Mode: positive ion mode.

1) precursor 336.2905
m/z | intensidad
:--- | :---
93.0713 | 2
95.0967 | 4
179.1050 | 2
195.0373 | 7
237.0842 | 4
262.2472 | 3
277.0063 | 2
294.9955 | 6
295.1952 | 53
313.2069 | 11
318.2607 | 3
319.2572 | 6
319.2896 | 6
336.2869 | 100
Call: Best ion formula, uncertain: C19H39NNaO2+. Another ion of the same compound would help confirm this. tR 2.2 min.

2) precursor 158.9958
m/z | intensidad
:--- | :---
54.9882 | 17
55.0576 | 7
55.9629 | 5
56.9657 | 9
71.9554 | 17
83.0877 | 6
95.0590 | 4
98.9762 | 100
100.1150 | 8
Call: Reads as inorganic or metal-containing ion. tR 3.1 min.

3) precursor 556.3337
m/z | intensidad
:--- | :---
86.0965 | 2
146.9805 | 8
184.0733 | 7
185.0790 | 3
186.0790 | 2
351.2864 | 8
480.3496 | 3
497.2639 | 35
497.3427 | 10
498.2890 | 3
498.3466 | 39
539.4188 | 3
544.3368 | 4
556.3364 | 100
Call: Losses from the precursor: C3H9N to 497.2639. Best ion formula, uncertain: C27H52NNaO7P+. Another ion of the same compound would help confirm this. tR 1.7 min.

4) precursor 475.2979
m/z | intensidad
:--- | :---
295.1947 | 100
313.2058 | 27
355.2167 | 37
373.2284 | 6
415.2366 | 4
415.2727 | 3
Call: Formula candidates: C30H39N2O3+ (96% of fragment height). tR 2.3 min.

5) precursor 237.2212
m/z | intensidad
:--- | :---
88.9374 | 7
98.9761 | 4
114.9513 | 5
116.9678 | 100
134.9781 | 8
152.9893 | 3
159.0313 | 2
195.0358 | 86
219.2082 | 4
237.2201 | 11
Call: Best ion formula, uncertain: C16H29O+. Another ion of the same compound would help confirm this. Some main peaks are unassigned, so the spectrum may be mixed. tR 2.2 min.

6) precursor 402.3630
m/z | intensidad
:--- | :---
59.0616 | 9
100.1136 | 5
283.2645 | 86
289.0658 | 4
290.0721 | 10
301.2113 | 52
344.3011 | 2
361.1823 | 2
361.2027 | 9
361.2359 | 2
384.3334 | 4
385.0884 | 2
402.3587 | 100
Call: Fragments with one fitting formula: 100.1136 C6H14N+, 59.0616 C2H7N2+. tR 2.3 min.

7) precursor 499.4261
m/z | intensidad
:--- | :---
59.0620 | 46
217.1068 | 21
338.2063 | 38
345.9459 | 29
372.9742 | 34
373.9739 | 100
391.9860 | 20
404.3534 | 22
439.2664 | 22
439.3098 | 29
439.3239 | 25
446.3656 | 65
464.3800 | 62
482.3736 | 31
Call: Best ion formula, uncertain: C32H55N2O2+. Another ion of the same compound would help confirm this. tR 3.4 min.

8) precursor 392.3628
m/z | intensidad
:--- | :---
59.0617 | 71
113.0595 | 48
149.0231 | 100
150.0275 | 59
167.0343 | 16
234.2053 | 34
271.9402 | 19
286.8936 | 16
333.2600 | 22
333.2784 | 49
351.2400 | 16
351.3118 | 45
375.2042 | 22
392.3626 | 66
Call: Fragments with one fitting formula: 59.0617 C2H7N2+. tR 3.4 min.

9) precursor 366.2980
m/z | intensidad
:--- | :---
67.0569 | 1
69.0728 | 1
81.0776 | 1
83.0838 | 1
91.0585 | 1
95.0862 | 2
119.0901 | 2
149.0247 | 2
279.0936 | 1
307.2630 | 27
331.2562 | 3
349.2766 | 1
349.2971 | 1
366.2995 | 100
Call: Fragments with one fitting formula: 95.0862 C7H11+. Formula candidates: C22H40NO3+ (46% of fragment height). tR 2.3 min.

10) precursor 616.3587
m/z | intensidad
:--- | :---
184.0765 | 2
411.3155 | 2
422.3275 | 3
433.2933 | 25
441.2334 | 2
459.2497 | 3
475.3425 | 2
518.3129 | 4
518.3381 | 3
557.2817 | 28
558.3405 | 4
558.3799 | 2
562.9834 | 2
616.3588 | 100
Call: Main product ions: 475.3425 C27H48NaO5+, 184.0765 C12H10NO+. The ion is C29H56NNaO9P+. tR 1.7 min.

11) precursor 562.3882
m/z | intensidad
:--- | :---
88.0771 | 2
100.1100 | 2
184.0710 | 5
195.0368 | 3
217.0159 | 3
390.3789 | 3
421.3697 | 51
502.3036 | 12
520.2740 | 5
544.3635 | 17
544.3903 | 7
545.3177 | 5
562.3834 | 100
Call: Losses from the precursor: C2H8NO4P to 421.3697. Best ion formula, uncertain: C29H57NO7P+. Class: Glycerophospholipids. tR 3.8 min.

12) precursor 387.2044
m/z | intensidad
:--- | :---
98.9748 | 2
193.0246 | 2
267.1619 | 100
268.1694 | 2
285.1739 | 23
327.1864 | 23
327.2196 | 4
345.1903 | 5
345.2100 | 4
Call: Formula candidates: C20H27N4O4+ (77% of fragment height). tR 1.5 min.

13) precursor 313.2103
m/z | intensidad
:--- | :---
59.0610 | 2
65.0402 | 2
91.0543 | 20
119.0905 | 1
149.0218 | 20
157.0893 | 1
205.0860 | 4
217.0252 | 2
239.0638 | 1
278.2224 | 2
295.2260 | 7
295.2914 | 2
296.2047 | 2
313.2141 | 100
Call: Fragments with one fitting formula: 91.0543 C7H7+, 59.0610 C2H7N2+. Often a marker: 91.0543 (benzyl or tropylium); isomers are possible. tR 2.1 min.

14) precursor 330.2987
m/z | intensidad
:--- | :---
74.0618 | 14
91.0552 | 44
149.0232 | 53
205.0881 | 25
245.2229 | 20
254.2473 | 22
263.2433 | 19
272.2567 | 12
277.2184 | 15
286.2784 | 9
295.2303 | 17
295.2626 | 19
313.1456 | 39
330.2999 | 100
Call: Losses from the precursor: H2O + NH3 to 295.2626. Best ion formula, uncertain: C19H40NO3+. A better scan would help confirm this. tR 2.2 min.

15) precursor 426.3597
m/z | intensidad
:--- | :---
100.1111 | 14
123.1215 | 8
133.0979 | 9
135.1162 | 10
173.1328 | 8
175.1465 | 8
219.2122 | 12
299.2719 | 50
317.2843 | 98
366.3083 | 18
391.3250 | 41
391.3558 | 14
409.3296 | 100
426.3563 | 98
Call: Losses from the precursor: H2O + NH3 to 391.3250. Fragment formulas: 409.3296 C25H45O4+, 391.3250 C25H43O3+, 317.2843 C22H37O+, 299.2719 C22H35+, 219.2122 C16H27+, 135.1162 C10H15+. Likely formula C25H44O4 ([M+NH4]+, ion C25H48NO4+). Class: Glycerolipids. tR 3.5 min.

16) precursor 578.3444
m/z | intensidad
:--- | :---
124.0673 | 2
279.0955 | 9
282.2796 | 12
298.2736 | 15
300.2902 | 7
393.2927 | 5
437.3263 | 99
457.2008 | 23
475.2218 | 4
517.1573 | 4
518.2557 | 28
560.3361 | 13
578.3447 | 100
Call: Losses from the precursor: H2O to 560.3361, C2H8NO4P to 437.3263. Main product ions: 560.3361 C28H51NO8P+, 437.3263 C26H45O5+, 298.2736 C18H36NO2+. Best ion formula, uncertain: C28H53NO9P+. tR 2.0 min.

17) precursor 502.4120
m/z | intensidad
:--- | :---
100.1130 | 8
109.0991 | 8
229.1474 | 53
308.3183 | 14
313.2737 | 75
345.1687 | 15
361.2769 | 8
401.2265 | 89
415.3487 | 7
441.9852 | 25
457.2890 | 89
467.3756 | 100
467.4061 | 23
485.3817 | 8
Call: Losses from the precursor: H2O + NH3 to 467.3756. Fragments with one fitting formula: 100.1130 C6H14N+. tR 3.8 min.

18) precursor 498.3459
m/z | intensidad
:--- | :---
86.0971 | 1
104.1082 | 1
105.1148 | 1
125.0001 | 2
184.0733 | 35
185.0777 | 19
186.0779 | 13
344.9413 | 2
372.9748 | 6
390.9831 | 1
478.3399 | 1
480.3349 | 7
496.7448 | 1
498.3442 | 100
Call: Losses from the precursor: H2O to 480.3349. Best ion formula, uncertain: C24H51NO7P+. What was isolated is the M+2 isotope of that ion. tR 1.6 min.

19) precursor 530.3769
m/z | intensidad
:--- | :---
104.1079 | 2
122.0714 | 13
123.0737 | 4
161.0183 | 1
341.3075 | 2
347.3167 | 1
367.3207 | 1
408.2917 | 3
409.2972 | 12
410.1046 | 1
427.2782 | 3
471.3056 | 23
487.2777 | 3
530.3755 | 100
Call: Losses from the precursor: C3H9N to 471.3056. Fragments with one fitting formula: 104.1079 C5H14NO+. tR 2.6 min.

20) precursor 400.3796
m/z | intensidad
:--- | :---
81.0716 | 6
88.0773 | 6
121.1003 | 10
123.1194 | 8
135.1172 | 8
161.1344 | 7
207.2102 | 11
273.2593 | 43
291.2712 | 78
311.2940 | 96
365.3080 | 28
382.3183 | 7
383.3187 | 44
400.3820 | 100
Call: Fragment formulas: 311.2940 C20H39O2+, 207.2102 C15H27+. Best ion formula, uncertain: C24H50NO3+. tR 3.3 min.

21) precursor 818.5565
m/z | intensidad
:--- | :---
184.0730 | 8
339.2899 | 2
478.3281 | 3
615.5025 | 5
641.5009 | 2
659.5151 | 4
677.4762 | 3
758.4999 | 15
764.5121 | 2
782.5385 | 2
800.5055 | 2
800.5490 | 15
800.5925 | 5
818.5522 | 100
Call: Losses from the precursor: H2O to 800.5490, 2 H2O to 782.5385. tR 3.5 min.

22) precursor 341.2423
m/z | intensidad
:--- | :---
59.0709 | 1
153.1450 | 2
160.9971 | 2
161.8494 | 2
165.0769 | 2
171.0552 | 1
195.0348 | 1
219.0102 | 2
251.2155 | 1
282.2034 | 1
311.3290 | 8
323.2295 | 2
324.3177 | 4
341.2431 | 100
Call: Unknown. tR 3.0 min.

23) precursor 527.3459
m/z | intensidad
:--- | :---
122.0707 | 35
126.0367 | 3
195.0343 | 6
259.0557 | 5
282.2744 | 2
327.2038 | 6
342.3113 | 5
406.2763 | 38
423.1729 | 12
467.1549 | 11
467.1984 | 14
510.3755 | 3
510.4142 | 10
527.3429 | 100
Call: Likely formula C30H47N4O2S ([M]+, ion C30H47N4O2S+). A better scan would help confirm this. tR 2.1 min.
Chance of each structure for C30H47N4O2S [M]+: CCCCCC=CCC=CCCCCCCCC(=O)OCCc1sc[n+](Cc2cnc(C)nc2N)c1C (in silico) (0.08); CCCCCC=CCC=CCCCCCCCC(=O)Nc1nc(C)ncc1C[n+]1csc(CCO)c1C (in silico) (0.04); none of these (0.88)

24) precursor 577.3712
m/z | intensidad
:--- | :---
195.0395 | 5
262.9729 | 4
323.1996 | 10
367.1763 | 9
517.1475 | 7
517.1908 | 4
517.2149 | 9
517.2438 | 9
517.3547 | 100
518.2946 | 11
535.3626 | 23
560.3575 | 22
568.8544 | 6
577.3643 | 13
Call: Losses from the precursor: C2H2O to 535.3626. Best ion formula, uncertain: C31H54NaO8+. tR 1.6 min.

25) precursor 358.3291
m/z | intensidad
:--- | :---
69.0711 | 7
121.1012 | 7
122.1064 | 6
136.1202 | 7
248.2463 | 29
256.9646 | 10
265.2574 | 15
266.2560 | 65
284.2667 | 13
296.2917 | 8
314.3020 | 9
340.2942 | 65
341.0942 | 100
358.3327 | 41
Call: Fragments with one fitting formula: 121.1012 C9H13+, 69.0711 C5H9+. tR 3.0 min.

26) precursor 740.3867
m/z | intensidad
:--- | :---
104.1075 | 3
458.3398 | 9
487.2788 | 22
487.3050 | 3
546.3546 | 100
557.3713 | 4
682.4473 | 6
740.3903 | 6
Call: Formula candidates: C37H58NO14+ (88% of fragment height). tR 2.6 min.

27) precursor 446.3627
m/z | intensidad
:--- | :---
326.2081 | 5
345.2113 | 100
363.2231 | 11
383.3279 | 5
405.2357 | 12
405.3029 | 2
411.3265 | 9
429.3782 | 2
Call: Best ion formula, uncertain: C28H48NO3+. Some main peaks are unassigned, so the spectrum may be mixed. tR 2.4 min.

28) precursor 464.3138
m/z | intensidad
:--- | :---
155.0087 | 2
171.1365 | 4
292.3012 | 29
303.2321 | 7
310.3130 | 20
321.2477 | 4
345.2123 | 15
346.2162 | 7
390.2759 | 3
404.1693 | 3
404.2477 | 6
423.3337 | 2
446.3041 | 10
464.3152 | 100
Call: Losses from the precursor: H2O to 446.3041. Assigned ions: 446.3041 C23H45NO5P+, 310.3130 C20H40NO+, 292.3012 C20H38N+. A weak lead: LPE O-18:2, C23H46NO6P, [M+H]+. tR 2.3 min.

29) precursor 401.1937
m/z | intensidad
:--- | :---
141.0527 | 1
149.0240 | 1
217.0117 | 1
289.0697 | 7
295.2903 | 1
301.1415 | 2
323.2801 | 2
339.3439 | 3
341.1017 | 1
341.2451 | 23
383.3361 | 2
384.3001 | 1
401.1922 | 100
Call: Best ion formula, uncertain: C21H30NaO6+. A better scan would help confirm this. tR 3.0 min.

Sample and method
Organism or sample type: Homo sapiens
Strain: HepG2
Method: positive mode QTOF
Material: cultured liver cells
Title: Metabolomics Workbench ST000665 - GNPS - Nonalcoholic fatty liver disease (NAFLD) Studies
Keywords: Metabolomics Workbench, ST000665, MS analysis
